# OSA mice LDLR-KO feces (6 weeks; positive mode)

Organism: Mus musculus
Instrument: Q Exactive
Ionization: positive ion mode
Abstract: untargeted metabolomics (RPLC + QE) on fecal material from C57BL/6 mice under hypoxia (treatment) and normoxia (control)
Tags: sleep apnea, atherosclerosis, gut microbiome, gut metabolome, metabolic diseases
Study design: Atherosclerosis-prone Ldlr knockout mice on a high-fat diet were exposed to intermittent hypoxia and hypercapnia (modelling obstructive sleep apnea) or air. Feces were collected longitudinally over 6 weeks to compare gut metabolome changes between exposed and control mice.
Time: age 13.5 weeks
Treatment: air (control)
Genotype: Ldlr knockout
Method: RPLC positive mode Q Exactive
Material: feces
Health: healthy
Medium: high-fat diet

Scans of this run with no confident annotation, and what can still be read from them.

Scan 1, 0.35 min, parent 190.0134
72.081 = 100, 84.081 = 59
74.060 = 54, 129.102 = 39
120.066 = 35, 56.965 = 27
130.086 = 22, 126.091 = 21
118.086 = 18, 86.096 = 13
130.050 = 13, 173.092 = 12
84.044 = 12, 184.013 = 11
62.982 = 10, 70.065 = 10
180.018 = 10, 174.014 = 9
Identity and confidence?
Not annotated.

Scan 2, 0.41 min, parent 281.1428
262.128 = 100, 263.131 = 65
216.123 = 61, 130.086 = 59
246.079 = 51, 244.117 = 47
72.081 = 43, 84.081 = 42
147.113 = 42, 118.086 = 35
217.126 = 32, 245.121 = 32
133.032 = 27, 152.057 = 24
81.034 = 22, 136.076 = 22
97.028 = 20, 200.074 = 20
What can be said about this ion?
Losses from the precursor: H2O to 263.131, 2 H2O to 245.121, CH2O2 + H2O to 217.126. By mass alone: 84.081 C5H10N+, 72.081 C4H10N+.

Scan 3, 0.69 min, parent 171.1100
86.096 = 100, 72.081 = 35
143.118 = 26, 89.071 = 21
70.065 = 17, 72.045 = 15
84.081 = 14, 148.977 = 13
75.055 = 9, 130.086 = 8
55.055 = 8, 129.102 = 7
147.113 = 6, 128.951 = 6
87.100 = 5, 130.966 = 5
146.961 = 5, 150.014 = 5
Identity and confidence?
Ion C8H15N2O2+, likely [M+H]+ of C8H14N2O2; structure open.
Annotated peaks: m/z 143.118 C7H15N2O+ (loss of CO) | m/z 130.086 C6H12NO2+ (loss of C2H3N) | m/z 129.102 C6H13N2O+ (loss of C2H2O) | m/z 89.071 C3H9N2O+ (loss of C5H6O) | m/z 86.096 C5H12N+ (loss of C3H3NO2) | m/z 84.081 C5H10N+ (loss of C3H5NO2) | m/z 75.055 C2H7N2O+ (loss of C6H8O) | m/z 72.081 C4H10N+ (loss of C4H5NO2) | m/z 72.045 C3H6NO+ (loss of C5H9NO) | m/z 70.065 C4H8N+ | m/z 55.055 C4H7+

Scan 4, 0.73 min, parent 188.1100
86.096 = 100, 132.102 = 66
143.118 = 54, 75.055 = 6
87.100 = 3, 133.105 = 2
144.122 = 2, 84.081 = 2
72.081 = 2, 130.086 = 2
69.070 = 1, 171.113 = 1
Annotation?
Ion C8H15N2O3+, likely [M+H]+ of C8H14N2O3; structure open. The selected precursor is its M+1 isotope peak.

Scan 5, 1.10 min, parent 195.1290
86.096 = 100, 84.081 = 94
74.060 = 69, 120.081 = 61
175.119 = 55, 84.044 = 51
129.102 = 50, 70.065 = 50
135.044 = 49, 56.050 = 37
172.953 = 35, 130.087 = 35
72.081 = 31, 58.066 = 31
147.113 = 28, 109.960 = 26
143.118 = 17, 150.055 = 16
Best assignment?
By mass alone: 86.096 C5H12N+, 74.060 C3H8NO+, 72.081 C4H10N+, 58.066 C3H8N+.

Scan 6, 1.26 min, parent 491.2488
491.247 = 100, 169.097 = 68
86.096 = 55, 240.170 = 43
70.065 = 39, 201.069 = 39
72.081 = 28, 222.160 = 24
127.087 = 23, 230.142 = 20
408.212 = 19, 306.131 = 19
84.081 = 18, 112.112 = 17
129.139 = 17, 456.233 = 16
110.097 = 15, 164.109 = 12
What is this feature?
By mass alone: 129.139 C7H17N2+, 112.112 C7H14N+, 110.097 C7H12N+, 86.096 C5H12N+, 84.081 C5H10N+, 72.081 C4H10N+, 70.065 C4H8N+.

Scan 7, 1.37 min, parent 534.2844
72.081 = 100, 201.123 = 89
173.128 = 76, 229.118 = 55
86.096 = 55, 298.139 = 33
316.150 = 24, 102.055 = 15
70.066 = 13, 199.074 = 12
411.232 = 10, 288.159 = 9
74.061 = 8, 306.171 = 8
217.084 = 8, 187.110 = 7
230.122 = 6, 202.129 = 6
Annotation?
By mass alone: 102.055 C4H8NO2+, 86.096 C5H12N+, 74.061 C3H8NO+, 72.081 C4H10N+, 70.066 C4H8N+.

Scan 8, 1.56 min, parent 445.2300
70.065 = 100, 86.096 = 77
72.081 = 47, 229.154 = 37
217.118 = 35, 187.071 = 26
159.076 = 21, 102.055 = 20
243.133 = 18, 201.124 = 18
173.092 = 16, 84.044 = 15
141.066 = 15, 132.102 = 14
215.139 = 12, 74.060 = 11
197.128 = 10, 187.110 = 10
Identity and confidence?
Ion C19H33N4O8+, likely [M+H]+ of C19H32N4O8; structure open. This scan alone may not settle the call.
Annotated peaks: m/z 243.133 C11H19N2O4+ | m/z 229.154 C11H21N2O3+ | m/z 217.118 C9H17N2O4+ | m/z 215.139 C10H19N2O3+ | m/z 201.124 C9H17N2O3+ | m/z 197.128 C10H17N2O2+ | m/z 187.071 C7H11N2O4+ | m/z 173.092 C7H13N2O3+ | m/z 159.076 C6H11N2O3+ | m/z 141.066 C6H9N2O2+ | m/z 132.102 C6H14NO2+ | m/z 102.055 C4H8NO2+ | m/z 86.096 C5H12N+ | m/z 84.044 C4H6NO+ | m/z 74.060 C3H8NO+ | m/z 72.081 C4H10N+ | m/z 70.065 C4H8N+

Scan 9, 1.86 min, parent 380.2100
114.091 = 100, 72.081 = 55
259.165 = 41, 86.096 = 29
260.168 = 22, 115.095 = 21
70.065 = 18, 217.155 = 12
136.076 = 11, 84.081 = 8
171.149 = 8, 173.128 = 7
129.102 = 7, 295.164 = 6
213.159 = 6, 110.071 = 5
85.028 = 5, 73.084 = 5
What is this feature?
By mass alone: 86.096 C5H12N+, 85.028 C4H5O2+, 84.081 C5H10N+, 72.081 C4H10N+, 70.065 C4H8N+.

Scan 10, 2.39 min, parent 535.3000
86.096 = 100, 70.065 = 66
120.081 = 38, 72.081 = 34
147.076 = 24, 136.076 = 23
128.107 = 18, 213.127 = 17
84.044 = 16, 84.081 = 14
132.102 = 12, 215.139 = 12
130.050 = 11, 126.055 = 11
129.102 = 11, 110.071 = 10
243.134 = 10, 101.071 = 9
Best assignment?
By mass alone: 130.050 C5H8NO3+, 120.081 C8H10N+, 101.071 C4H9N2O+, 86.096 C5H12N+, 84.081 C5H10N+, 84.044 C4H6NO+, 72.081 C4H10N+, 70.065 C4H8N+. Tentative formulas, best first: C28H43N2O8+, score 0.11.

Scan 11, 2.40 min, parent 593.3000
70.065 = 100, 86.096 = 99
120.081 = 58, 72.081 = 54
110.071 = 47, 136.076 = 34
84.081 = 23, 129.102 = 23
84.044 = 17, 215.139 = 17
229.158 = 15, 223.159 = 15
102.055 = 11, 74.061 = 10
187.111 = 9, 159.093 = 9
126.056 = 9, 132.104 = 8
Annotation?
By mass alone: 120.081 C8H10N+, 102.055 C4H8NO2+, 86.096 C5H12N+, 84.081 C5H10N+, 84.044 C4H6NO+, 74.061 C3H8NO+, 72.081 C4H10N+, 70.065 C4H8N+.

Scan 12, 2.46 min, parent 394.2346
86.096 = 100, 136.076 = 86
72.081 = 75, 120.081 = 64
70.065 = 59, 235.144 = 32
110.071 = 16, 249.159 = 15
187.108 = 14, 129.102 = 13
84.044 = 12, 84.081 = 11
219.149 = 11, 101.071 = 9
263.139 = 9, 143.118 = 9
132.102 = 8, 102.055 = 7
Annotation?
Ion C20H32N3O5+, likely [M+H]+ of C20H31N3O5; structure open.
Annotated peaks: m/z 263.139 C14H19N2O3+ | m/z 249.159 C14H21N2O2+ | m/z 235.144 C13H19N2O2+ | m/z 219.149 C13H19N2O+ | m/z 187.108 C8H15N2O3+ | m/z 143.118 C7H15N2O+ | m/z 136.076 C8H10NO+ | m/z 132.102 C6H14NO2+ | m/z 129.102 C6H13N2O+ | m/z 120.081 C8H10N+ | m/z 110.071 C5H8N3+ | m/z 102.055 C4H8NO2+ | m/z 101.071 C4H9N2O+ | m/z 86.096 C5H12N+ | m/z 84.081 C5H10N+ | m/z 84.044 C4H6NO+ | m/z 72.081 C4H10N+ | m/z 70.065 C4H8N+

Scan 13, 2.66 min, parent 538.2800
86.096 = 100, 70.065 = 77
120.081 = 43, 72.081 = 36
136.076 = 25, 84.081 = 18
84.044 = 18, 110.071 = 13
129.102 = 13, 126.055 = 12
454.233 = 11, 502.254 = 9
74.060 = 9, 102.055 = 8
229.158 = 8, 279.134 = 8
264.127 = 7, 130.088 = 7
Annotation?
By mass alone: 120.081 C8H10N+, 102.055 C4H8NO2+, 86.096 C5H12N+, 84.081 C5H10N+, 84.044 C4H6NO+, 74.060 C3H8NO+, 72.081 C4H10N+, 70.065 C4H8N+.

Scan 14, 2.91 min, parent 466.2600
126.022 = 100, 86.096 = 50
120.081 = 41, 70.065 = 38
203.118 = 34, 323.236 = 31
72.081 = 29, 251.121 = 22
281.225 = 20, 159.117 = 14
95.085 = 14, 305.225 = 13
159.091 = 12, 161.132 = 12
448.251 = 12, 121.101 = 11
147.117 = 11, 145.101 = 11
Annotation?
The ion is C25H40NO5S+. Likely class: Steroids and steroid derivatives. This scan alone may not settle the call.
Annotated peaks: m/z 448.251 C25H38NO4S+ (loss of H2O) | m/z 323.236 C23H31O+ | m/z 305.225 C23H29+ | m/z 281.225 C21H29+ | m/z 161.132 C12H17+ | m/z 159.117 C12H15+ | m/z 147.117 C11H15+ | m/z 145.101 C11H13+ | m/z 126.022 C2H8NO3S+ | m/z 121.101 C9H13+ | m/z 120.081 C8H10N+ | m/z 95.085 C7H11+ | m/z 86.096 C5H12N+ | m/z 72.081 C4H10N+ | m/z 70.065 C4H8N+

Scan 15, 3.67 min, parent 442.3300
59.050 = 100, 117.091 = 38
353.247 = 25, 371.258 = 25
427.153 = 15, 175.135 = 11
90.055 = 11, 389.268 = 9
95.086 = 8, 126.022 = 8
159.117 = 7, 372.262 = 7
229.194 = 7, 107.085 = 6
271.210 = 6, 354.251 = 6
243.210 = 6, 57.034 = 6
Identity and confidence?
By mass alone: 159.117 C12H15+, 107.085 C8H11+, 95.086 C7H11+, 90.055 C3H8NO2+, 59.050 C3H7O+, 57.034 C3H5O+. Tentative formulas, best first: C28H44NO3+, score 0.40; C21H49NO6P+, score 0.21.

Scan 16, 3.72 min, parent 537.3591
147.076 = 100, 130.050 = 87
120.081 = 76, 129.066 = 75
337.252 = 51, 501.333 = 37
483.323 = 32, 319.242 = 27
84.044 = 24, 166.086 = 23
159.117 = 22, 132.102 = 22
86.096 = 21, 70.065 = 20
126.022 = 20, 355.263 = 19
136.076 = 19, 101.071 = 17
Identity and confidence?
By mass alone: 159.117 C12H15+, 130.050 C5H8NO3+, 120.081 C8H10N+, 101.071 C4H9N2O+, 86.096 C5H12N+, 84.044 C4H6NO+, 70.065 C4H8N+.

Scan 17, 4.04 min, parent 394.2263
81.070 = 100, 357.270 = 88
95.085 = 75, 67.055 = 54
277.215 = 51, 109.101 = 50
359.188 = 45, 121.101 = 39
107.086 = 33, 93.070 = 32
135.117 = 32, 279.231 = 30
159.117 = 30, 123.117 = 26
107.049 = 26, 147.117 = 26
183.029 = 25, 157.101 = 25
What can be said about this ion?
Ion C18H36NO6S+, likely [M+NH4]+ of C18H32O6S; structure open.
Annotated peaks: m/z 359.188 C18H31O5S+ (loss of H2O + NH3) | m/z 183.029 C8H7O5+ | m/z 159.117 C12H15+ | m/z 157.101 C12H13+ | m/z 147.117 C11H15+ | m/z 135.117 C10H15+ | m/z 123.117 C9H15+ | m/z 121.101 C9H13+ | m/z 109.101 C8H13+ | m/z 107.086 C8H11+ | m/z 107.049 C7H7O+ | m/z 95.085 C7H11+ | m/z 93.070 C7H9+ | m/z 81.070 C6H9+ | m/z 67.055 C5H7+

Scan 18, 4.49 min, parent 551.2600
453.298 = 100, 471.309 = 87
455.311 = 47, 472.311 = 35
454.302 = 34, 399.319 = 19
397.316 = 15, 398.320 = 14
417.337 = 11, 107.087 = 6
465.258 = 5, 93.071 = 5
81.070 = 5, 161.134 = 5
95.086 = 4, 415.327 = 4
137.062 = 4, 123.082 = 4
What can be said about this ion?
Ion C27H44NaO8S+, likely [M+Na]+ of C27H44O8S; structure open. Likely class: Steroids and steroid derivatives.
Annotated peaks: m/z 471.309 C27H44NaO5+ (loss of SO3) | m/z 455.311 C27H44NaO4+ (loss of O4S) | m/z 453.298 C27H42NaO4+ (loss of H2O4S) | m/z 137.062 C5H13O2S+ | m/z 123.082 C8H11O+ | m/z 107.087 C8H11+ | m/z 95.086 C7H11+ | m/z 93.071 C7H9+ | m/z 81.070 C6H9+

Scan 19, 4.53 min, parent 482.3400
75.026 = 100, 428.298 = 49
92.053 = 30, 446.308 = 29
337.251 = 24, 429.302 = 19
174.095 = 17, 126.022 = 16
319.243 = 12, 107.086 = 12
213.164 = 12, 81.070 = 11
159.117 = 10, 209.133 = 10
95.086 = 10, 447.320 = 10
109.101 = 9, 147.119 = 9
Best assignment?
By mass alone: 159.117 C12H15+, 109.101 C8H13+, 107.086 C8H11+, 95.086 C7H11+, 81.070 C6H9+.

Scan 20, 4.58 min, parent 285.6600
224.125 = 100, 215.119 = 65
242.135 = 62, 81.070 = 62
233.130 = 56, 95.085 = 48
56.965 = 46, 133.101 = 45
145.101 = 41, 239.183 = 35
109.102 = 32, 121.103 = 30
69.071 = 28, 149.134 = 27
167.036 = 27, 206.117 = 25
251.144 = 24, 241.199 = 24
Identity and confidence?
By mass alone: 81.070 C6H9+, 69.071 C5H9+.

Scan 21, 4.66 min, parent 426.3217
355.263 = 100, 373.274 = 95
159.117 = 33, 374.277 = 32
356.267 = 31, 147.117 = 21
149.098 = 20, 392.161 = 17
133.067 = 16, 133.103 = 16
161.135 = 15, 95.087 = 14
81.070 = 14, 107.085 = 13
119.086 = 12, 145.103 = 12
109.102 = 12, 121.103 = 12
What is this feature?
[M+NH4]+ of C24H40O5; probably Muricholic acid, CC(CCC(=O)O)C1CCC2C3C(O)C(O)C4CC(O)CCC4(C)C3CCC12C or a near isomer. Likely class: Steroids and steroid derivatives. This scan alone may not settle the call.
Structure candidates for C24H40O5 [M+NH4]+, most likely first: Muricholic acid, CC(CCC(=O)O)C1CCC2C3C(O)C(O)C4CC(O)CCC4(C)C3CCC12C, p=18% | 3alpha,11beta,12beta-Trihydroxy-5beta-cholan-24-oic Acid, CC(CCC(=O)O)C1CCC2C3CCC4CC(O)CCC4(C)C3C(O)C(O)C12C, p=12% | 3beta,5alpha,6beta-Trihydroxycholan-24-oic Acid, CC(CCC(=O)O)C1CCC2C3CC(O)C4(O)CC(O)CCC4(C)C3CCC12C, p=8% | 6a,12a-Dihydroxylithocholic acid, CC(CCC(=O)O)C1CCC2C3CC(O)C4CC(O)CCC4(C)C3CC(O)C12C, p=6% | CC(CCC(=O)O)C1CCC2C3C(O)CC4CC(O)CCC4(C)C3C(O)CC12C, p=5% | other, p=51%
Annotated peaks: m/z 373.274 C24H37O3+ (loss of 2 H2O + NH3) | m/z 355.263 C24H35O2+ (loss of H9NO3) | m/z 159.117 C12H15+ | m/z 147.117 C11H15+ | m/z 119.086 C9H11+ | m/z 107.085 C8H11+ | m/z 95.087 C7H11+ | m/z 81.070 C6H9+

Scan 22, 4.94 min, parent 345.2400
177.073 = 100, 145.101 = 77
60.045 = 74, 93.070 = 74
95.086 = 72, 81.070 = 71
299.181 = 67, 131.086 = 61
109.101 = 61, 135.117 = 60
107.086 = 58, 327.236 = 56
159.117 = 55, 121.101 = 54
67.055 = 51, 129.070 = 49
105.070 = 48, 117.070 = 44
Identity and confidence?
Tentative composition C22H33O3+.
Annotated peaks: m/z 159.117 C12H15+ | m/z 145.101 C11H13+ | m/z 135.117 C10H15+ | m/z 131.086 C10H11+ | m/z 129.070 C10H9+ | m/z 121.101 C9H13+ | m/z 117.070 C9H9+ | m/z 109.101 C8H13+ | m/z 107.086 C8H11+ | m/z 105.070 C8H9+ | m/z 95.086 C7H11+ | m/z 93.070 C7H9+ | m/z 81.070 C6H9+ | m/z 67.055 C5H7+

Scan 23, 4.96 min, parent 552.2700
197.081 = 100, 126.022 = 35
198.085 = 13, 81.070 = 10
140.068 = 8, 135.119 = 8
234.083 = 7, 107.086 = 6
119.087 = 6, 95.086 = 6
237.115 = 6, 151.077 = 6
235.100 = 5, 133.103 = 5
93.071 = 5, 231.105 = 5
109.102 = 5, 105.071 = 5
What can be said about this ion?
By mass alone: 119.087 C9H11+, 107.086 C8H11+, 95.086 C7H11+, 93.071 C7H9+, 81.070 C6H9+.

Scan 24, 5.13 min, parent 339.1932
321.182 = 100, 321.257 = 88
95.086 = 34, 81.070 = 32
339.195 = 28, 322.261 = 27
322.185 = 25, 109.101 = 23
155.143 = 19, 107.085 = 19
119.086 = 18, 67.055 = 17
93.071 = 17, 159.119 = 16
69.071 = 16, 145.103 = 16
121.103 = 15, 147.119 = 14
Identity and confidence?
Tentatively CC(C)(O)c1ccc2c(c1)CCC1C(C)(C(=O)O)CCCC21C (C20H28O3, [M+Na]+).
Structure candidates for C20H28O3 [M+Na]+, most likely first: CC(C)(O)c1ccc2c(c1)CCC1C(C)(C(=O)O)CCCC21C, p=52% | CC(C)c1ccc2c(c1)C(O)CC1C(C)(C(=O)O)CCCC21C, p=10% | CC(C)c1ccc2c(c1)CCC1C(C)(C(=O)O)CC(O)CC21C, p=3% | other, p=35%
Annotated peaks: m/z 339.195 C20H28NaO3+ (precursor) | m/z 321.182 C20H26NaO2+ (loss of H2O) | m/z 155.143 C10H19O+ | m/z 119.086 C9H11+ | m/z 109.101 C8H13+ | m/z 107.085 C8H11+ | m/z 95.086 C7H11+ | m/z 93.071 C7H9+ | m/z 81.070 C6H9+ | m/z 69.071 C5H9+ | m/z 67.055 C5H7+

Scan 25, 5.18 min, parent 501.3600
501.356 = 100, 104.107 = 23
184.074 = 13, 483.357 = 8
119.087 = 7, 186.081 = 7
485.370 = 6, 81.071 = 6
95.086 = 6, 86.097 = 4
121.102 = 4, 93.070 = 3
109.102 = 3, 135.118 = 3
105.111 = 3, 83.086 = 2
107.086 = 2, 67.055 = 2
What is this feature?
By mass alone: 121.102 C9H13+, 109.102 C8H13+, 107.086 C8H11+, 104.107 C5H14NO+, 95.086 C7H11+, 93.070 C7H9+, 86.097 C5H12N+, 83.086 C6H11+, 81.071 C6H9+, 67.055 C5H7+.
